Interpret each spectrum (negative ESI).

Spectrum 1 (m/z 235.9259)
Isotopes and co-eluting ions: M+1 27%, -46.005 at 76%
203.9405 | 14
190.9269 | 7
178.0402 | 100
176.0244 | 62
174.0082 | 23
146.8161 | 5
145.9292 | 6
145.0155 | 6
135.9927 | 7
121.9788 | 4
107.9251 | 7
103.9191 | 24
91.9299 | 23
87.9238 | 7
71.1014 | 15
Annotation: Likely inorganic or metal-containing ion. Confidence 0.80. It comes off at 1499 s. Collision energy 21.5.

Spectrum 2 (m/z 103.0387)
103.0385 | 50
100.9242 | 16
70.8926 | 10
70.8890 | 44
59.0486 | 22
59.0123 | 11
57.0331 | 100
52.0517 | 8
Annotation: Mass differences fit CO2 to 59.0486, CH2O2 to 57.0331. No formula scored well. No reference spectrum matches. It comes off at 1499 s. Collision energy 21.5.

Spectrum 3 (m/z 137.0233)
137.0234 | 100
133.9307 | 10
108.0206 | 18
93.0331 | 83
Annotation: Likely inorganic or metal-containing ion. This scan alone may not settle the call. Confidence 0.78. It comes off at 1499 s. Collision energy 21.5.

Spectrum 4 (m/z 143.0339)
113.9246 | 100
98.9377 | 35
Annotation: Likely inorganic or metal-containing ion. Confidence 0.80. The spectrum may be mixed. It comes off at 1499 s. Collision energy 21.5.

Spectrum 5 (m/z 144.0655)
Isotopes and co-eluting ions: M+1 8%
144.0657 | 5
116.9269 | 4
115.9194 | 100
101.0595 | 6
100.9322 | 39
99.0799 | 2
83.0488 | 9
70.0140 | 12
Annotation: Likely inorganic or metal-containing ion. Confidence 0.80. It comes off at 1499 s. Collision energy 21.5.

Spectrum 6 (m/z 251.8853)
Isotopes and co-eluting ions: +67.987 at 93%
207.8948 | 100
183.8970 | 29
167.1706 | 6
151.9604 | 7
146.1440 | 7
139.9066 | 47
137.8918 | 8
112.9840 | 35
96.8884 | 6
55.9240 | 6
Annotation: Likely inorganic or metal-containing ion. Confidence 0.80. It comes off at 1499 s. Collision energy 21.5.

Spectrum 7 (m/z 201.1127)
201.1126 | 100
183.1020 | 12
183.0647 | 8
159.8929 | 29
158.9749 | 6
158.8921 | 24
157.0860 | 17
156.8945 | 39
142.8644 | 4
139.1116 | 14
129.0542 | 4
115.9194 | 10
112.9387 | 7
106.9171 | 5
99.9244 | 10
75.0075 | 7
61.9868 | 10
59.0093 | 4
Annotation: Ion formula C10H17O4-; adduct and structure open. The spectrum may be mixed. It comes off at 1500 s. Collision energy 21.5.

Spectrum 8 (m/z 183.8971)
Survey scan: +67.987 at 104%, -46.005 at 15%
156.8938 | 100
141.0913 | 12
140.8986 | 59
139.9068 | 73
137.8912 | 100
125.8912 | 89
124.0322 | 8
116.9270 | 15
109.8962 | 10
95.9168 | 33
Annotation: Likely inorganic or metal-containing ion. Confidence 0.80. It comes off at 1500 s. Collision energy 21.5.

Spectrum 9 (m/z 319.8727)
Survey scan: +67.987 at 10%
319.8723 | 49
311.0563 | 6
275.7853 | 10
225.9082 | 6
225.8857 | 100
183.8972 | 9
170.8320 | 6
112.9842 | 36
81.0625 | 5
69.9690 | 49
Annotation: Likely inorganic or metal-containing ion. Confidence 0.80. It comes off at 1500 s. Collision energy 21.5.

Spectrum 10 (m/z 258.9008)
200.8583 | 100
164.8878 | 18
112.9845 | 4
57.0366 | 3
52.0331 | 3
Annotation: Likely inorganic or metal-containing ion. This scan alone may not settle the call. Confidence 0.78. It comes off at 1500 s. Collision energy 21.5.

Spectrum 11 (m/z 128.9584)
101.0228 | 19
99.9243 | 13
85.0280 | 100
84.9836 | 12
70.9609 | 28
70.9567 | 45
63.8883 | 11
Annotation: Likely inorganic or metal-containing ion. This scan alone may not settle the call. Confidence 0.78. The spectrum may be mixed. It comes off at 1500 s. Collision energy 21.5.

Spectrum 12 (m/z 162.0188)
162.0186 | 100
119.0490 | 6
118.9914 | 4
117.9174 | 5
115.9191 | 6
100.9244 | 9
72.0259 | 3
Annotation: Likely inorganic or metal-containing ion. Confidence 0.80. The spectrum may be mixed. It comes off at 1500 s. Collision energy 21.5.

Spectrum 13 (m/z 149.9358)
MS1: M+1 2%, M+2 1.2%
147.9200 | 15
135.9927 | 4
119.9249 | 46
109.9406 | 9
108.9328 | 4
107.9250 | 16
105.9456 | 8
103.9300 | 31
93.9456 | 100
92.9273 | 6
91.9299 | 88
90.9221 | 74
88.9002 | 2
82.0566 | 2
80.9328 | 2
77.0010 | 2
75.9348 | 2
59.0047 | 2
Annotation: Likely inorganic or metal-containing ion. Confidence 0.80. It comes off at 1500 s. Collision energy 21.5.

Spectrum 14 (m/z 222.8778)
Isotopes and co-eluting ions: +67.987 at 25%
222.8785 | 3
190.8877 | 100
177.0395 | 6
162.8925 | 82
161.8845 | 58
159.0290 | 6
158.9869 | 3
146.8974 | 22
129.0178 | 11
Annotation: Likely inorganic or metal-containing ion. Confidence 0.80. It comes off at 1501 s. Collision energy 21.5.

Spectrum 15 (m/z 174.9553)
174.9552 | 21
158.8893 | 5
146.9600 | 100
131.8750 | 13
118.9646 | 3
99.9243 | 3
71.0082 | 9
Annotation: Likely inorganic or metal-containing ion. Confidence 0.80. It comes off at 1501 s. Collision energy 21.5.

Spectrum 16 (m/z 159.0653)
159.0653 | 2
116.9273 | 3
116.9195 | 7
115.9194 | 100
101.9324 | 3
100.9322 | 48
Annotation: Likely inorganic or metal-containing ion. Confidence 0.80. The spectrum may be mixed. It comes off at 1501 s. Collision energy 21.5.

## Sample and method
Source: Solanum lycopersicum
Mass spectrometer: Thermo Q Exactive Plus Orbitrap
Preparation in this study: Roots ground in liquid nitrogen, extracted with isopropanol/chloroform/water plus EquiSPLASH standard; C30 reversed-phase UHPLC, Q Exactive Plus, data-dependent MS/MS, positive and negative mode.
This injection: strain: Moneymaker; material: roots; treatment: hypoxia (48 h waterlogging); extract: isopropanol/chloroform/methanol lipid extraction; method: C30 reversed phase, negative mode
Study: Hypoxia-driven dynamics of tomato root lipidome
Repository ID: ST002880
